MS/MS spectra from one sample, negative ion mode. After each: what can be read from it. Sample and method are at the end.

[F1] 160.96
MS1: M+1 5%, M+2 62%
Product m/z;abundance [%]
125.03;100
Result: Ion formula probably C6H3Cl2O-. May be an in-source fragment. tR 3154 s. CE 35.

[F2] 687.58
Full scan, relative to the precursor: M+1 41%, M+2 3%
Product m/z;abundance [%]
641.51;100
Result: Likely inorganic or metal-containing ion. This scan alone may not settle the call. Confidence 0.78. tR 3195 s. CE 35.

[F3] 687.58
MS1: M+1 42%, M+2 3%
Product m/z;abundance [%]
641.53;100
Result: Likely inorganic or metal-containing ion. This scan alone may not settle the call. Confidence 0.78. tR 3154 s. CE 35.

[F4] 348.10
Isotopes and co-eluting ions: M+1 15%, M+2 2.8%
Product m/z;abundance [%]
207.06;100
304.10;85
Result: Tentatively Ampicillin, CC1(C)SC2C(NC(=O)C(N)c3ccccc3)C(=O)N2C1C(=O)O or a related isomer (C16H19N3O4S, [M-H]-). This scan alone may not settle the call. Confidence 0.68. tR 3185 s. CE 35.
Structure candidates for C16H19N3O4S [M-H]-, most likely first: Ampicillin, CC1(C)SC2C(NC(=O)C(N)c3ccccc3)C(=O)N2C1C(=O)O: 68%; Penicillin T, CC1(C)SC2C(NC(=O)Cc3ccc(N)cc3)C(=O)N2C1C(=O)O: 3%; something else: 29%

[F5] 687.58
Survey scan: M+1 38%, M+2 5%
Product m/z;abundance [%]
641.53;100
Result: Likely inorganic or metal-containing ion. This scan alone may not settle the call. Confidence 0.78. tR 3063 s. CE 35.

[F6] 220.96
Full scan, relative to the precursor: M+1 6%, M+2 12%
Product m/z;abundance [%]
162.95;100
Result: Composition C8H5Cl2O3-; not identified further. The selected precursor is its M+2 isotope peak. tR 3150 s. CE 35.

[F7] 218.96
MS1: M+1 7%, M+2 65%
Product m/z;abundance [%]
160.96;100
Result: [M-H]- of C8H6Cl2O3; best candidate, uncertain: 2,4-Dichlorophenoxyacetic acid, O=C(O)COc1ccc(Cl)cc1Cl. Confidence 0.55. tR 3106 s. CE 35.
Structure candidates for C8H6Cl2O3 [M-H]-, most likely first: 2,4-Dichlorophenoxyacetic acid, O=C(O)COc1ccc(Cl)cc1Cl: 55%; something else: 45%

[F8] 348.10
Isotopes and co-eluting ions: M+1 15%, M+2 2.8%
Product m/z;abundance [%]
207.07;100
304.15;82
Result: Tentatively Ampicillin, CC1(C)SC2C(NC(=O)C(N)c3ccccc3)C(=O)N2C1C(=O)O or a related isomer (C16H19N3O4S, [M-H]-). This scan alone may not settle the call. Confidence 0.56. tR 3143 s. CE 35.
Structure candidates for C16H19N3O4S [M-H]-, most likely first: Ampicillin, CC1(C)SC2C(NC(=O)C(N)c3ccccc3)C(=O)N2C1C(=O)O: 56%; CC1(C)SC2CN(NC(=O)Cc3ccccc3)C(=O)N2C1C(=O)O: 6%; Penicillin T, CC1(C)SC2C(NC(=O)Cc3ccc(N)cc3)C(=O)N2C1C(=O)O: 6%; cephradine, CC1=C(C(=O)O)N2C(=O)C(NC(=O)C(N)C3=CCC=CC3)C2SC1: 4%; something else: 28%

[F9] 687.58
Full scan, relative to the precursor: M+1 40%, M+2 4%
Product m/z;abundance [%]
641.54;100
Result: Likely inorganic or metal-containing ion. This scan alone may not settle the call. Confidence 0.78. tR 3108 s. CE 35.

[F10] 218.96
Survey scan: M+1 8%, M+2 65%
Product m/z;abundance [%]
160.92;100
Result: Ion formula probably C8H5Cl2O3-. This scan alone may not settle the call. tR 3151 s. CE 35.

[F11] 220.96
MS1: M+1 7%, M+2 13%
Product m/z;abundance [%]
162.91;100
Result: Composition C8H5Cl2O3-; not identified further. The selected precursor is its M+2 isotope peak. tR 3196 s. CE 35.

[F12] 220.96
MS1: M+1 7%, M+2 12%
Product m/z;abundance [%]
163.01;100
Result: Composition C8H5Cl2O3-; not identified further. The selected precursor is its M+2 isotope peak. tR 3065 s. CE 35.

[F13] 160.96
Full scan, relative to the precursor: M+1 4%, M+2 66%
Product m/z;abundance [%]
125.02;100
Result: Ion formula probably C6H3Cl2O-. May be an in-source fragment. tR 3196 s. CE 35.

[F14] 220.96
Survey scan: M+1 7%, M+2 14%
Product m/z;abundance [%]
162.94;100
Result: [M-H]- of C8H6Cl2O3; best candidate, uncertain: 2,4-Dichlorophenoxyacetic acid, O=C(O)COc1ccc(Cl)cc1Cl. The selected precursor is its M+2 isotope peak. Confidence 0.62. tR 3141 s. CE 35.

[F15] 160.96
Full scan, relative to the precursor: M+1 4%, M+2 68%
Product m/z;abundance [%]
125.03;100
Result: Composition C6H3Cl2O-; not identified further. May be an in-source fragment. tR 3108 s. CE 35.

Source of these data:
Listed for the study as a whole: Jatropha curcas, blank sample
MS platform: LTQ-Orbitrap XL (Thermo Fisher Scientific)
This injection: organism: Jatropha curcas; isolate: KDRI2022_SE15_JC0001; dev stage: stage 1 (female flower-buds); tissue: fruit
Dataset: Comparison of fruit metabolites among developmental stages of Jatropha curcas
